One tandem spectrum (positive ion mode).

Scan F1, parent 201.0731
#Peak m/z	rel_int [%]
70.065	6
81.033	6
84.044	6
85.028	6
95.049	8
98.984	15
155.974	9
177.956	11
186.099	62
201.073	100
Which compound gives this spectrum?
Ion formula probably C7H14NaO5+. tR 1.4 min.

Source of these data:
Source given for the study: environmental samples
Material: algae extract 15% in marine DOM
Method: laboratory 16
Extract: PPL solid-phase extraction
Study: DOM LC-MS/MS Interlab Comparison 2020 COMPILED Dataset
